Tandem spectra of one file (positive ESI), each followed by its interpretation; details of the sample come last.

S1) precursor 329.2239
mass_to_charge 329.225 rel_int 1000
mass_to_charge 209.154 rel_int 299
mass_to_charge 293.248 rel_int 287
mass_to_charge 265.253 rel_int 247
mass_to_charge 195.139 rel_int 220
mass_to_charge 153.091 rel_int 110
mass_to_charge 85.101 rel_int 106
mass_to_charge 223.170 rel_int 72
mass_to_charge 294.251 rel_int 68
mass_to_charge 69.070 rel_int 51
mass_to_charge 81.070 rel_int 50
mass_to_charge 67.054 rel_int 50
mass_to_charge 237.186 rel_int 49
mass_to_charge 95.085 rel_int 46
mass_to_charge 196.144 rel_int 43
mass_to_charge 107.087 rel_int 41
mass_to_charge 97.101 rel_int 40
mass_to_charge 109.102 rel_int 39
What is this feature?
Losses from the precursor: HCl to 293.248. By mass alone: 97.101 C7H13+, 95.085 C7H11+, 85.101 C6H13+, 81.070 C6H9+, 69.070 C5H9+, 67.054 C5H7+. Elutes at 28.5 min.

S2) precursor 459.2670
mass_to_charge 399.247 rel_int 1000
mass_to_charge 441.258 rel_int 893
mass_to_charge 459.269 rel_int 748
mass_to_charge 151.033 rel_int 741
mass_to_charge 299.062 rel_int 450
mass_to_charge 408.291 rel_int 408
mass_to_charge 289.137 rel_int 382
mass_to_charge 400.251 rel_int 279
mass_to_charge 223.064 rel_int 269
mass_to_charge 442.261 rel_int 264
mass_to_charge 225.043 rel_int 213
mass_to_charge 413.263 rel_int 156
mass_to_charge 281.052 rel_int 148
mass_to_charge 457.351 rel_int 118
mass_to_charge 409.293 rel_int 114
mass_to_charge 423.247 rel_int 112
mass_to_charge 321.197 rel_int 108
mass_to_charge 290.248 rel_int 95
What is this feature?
Losses from the precursor: H2O to 441.258, 2 H2O to 423.247, CH2O2 to 413.263, C2H4O2 to 399.247. Elutes at 28.4 min.

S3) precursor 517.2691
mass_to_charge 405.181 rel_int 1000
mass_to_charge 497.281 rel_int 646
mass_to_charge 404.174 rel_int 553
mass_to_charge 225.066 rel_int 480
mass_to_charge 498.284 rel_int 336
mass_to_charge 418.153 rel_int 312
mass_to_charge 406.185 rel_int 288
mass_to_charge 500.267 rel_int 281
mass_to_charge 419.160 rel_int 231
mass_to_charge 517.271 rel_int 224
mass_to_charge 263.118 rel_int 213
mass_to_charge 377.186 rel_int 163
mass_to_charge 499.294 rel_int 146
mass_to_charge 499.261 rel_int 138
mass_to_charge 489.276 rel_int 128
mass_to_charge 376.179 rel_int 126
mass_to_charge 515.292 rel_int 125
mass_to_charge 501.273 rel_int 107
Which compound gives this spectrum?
Losses from the precursor: H2O to 499.261, CO to 489.276. Elutes at 28.5 min.

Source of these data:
Sample origin: Pseudomonas aurantiaca
Mass spectrometer: maXis
Preparation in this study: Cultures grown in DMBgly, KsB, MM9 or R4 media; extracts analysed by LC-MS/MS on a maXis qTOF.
Sample: strain: PB-St2; medium: KsB
Title: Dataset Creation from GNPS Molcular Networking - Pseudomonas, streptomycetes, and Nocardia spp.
Tags: paired omics, Pseudomonas, Nocardia, Streptomycetes
MassIVE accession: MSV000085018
